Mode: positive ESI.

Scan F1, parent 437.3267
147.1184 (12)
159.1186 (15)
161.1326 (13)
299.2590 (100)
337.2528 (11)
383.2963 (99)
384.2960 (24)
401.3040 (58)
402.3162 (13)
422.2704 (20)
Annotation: C26H45O5+; most likely C26H44O5 as [M+H]+. No structure assigned. Likely class: Steroids and steroid derivatives. Eluted at 431 s.
Chance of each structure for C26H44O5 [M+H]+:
CCOC(=O)CCC(C)C1CCC2C3C(O)CC4CC(O)CCC4(C)C3CC(O)C12C: 20%
CCC1C(O)C2C3CCC(C(C)CCC(=O)O)C3(C)CC(O)C2C2(C)CCC(O)CC12: 9%
CCOC(=O)CCC(C)C1CCC2C3C(O)C(O)C4CC(O)CCC4(C)C3CCC12C: 7%
none of these: 64%
Peaks:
401.3040 C26H41O3+ loss of 2 H2O
383.2963 C26H39O2+ loss of 3 H2O
337.2528 C24H33O+
299.2590 C18H35O3+
161.1326 C12H17+
159.1186 C12H15+
147.1184 C11H15+

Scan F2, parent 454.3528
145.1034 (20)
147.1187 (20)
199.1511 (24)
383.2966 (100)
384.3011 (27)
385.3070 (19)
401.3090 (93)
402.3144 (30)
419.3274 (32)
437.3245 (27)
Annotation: Tentatively CCOC(=O)CCC(C)C1CCC2C3C(O)CC4CC(O)CCC4(C)C3CC(O)C12C or a related isomer (C26H44O5, [M+NH4]+). Likely class: Steroids and steroid derivatives. Eluted at 432 s.
Chance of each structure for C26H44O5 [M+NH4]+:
CCOC(=O)CCC(C)C1CCC2C3C(O)CC4CC(O)CCC4(C)C3CC(O)C12C: 14%
CCC1C(O)C2C(CC(O)C3(C)C(C(C)CCC(=O)O)CCC23)C2(C)CCC(O)CC12: 8%
CCC1C(O)C2C3CCC(C(C)CCC(=O)O)C3(C)CC(O)C2C2(C)CCC(O)CC12: 8%
Dihomocholic acid, CC(CCCCC(=O)O)C1CCC2C3C(O)CC4CC(O)CCC4(C)C3CC(O)C12C: 8%
CCC1C(O)C2C(CCC3(C)C2CC(O)C3C(C)CCC(=O)O)C2(C)CCC(O)CC12: 7%
none of these: 55%
Peaks:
437.3245 C26H45O5+ loss of NH3
401.3090 C26H41O3+ loss of 2 H2O + NH3
383.2966 C26H39O2+ loss of H9NO3
199.1511 C15H19+
147.1187 C11H15+
145.1034 C11H13+

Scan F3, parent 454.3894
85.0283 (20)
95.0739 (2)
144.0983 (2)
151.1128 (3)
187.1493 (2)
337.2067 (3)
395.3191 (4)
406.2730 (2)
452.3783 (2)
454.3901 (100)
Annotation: Best ion formula, uncertain: C27H52NO4+. Likely class: Fatty Acyls. Eluted at 543 s.
Peaks:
454.3901 precursor
395.3191 C24H43O4+ loss of C3H9N
187.1493 C14H19+
151.1128 C10H15O+
85.0283 C4H5O2+

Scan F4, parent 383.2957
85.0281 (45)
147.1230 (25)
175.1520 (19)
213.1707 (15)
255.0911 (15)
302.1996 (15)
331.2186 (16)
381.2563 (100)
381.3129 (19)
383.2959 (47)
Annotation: Unknown. Eluted at 423 s.

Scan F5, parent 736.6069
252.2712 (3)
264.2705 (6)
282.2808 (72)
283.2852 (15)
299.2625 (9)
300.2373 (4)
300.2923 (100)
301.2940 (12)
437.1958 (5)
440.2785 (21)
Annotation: Tentatively the lipid HexCer 38:2;O2 (C44H83NO8, [M+H-H2O]+). Eluted at 421 s.
Peaks:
300.2923 C18H38NO2+
282.2808 C18H36NO+
264.2705 C18H34N+

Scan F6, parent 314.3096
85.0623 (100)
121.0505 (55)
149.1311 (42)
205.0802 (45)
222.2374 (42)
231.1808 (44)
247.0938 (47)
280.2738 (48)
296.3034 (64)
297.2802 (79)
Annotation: Best ion formula, uncertain: C19H40NO2+. Eluted at 567 s.

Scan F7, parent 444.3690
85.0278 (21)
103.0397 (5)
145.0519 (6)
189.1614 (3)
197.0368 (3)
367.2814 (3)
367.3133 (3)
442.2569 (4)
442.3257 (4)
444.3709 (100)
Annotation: Ion formula C25H50NO5+; adduct and structure open. A better scan would help confirm this. Eluted at 478 s.

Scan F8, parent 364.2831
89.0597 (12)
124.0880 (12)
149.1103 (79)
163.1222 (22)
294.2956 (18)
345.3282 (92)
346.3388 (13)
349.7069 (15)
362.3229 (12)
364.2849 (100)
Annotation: Ion formula C20H39NNaO3+; adduct and structure open. Another ion of the same compound would help confirm this. Eluted at 502 s.

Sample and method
Species: Mus musculus
Acquired on: maXis
Preparation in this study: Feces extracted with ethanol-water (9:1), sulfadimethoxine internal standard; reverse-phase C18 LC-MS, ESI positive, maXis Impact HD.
Extract: ethanol-water (9:1)
Treatment: high-fat diet
Time: 6 months
Method: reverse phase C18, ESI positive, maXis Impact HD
Health: NASH, obese, no b or t cells
Material: feces
Strain: C57Bl/6
Antibiotics: none
Title: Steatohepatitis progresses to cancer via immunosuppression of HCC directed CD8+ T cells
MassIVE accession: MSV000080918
